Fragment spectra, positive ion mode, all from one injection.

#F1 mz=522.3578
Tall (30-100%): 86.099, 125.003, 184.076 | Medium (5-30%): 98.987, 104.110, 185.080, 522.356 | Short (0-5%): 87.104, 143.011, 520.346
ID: The ion is C26H53NO7P+. Class: Glycerophospholipids. A better scan would help confirm this. Estimated probability 0.96. Elutes at 3.5 min.

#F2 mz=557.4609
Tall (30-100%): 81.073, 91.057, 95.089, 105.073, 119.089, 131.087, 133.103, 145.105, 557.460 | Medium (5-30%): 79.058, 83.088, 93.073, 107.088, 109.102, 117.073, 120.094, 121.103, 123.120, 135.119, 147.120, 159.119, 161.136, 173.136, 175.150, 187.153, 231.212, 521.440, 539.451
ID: Tentative composition C36H61O4+. Another ion of the same compound would help confirm this. Some main peaks are unassigned, so the spectrum may be mixed. Elutes at 3.6 min.

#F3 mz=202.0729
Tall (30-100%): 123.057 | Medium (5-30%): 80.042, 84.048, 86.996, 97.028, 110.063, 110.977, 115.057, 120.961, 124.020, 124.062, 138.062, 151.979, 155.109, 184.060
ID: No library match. Formula: undetermined. Elutes at 0.7 min.

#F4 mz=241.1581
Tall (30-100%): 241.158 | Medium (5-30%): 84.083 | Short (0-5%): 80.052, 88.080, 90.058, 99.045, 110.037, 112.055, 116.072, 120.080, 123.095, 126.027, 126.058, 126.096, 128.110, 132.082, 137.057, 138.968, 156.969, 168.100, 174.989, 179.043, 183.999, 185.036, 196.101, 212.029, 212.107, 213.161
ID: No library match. Formula: undetermined. Neutral losses: C2H7N to 196.101. By mass alone: 116.072 C5H10NO2+. Elutes at 0.4 min.

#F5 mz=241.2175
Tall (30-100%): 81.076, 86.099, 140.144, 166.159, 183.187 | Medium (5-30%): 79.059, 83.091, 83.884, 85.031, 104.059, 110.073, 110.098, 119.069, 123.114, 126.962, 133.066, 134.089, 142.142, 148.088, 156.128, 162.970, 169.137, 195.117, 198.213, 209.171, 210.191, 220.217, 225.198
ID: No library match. Formula: undetermined. Neutral losses: HNCO to 198.213. Elutes at 2.3 min.

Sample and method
Species: Mus musculus
MS platform: maXis
Preparation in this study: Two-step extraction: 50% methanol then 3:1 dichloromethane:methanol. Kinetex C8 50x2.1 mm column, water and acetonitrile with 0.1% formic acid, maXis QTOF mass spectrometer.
Material: heart tissue
Health: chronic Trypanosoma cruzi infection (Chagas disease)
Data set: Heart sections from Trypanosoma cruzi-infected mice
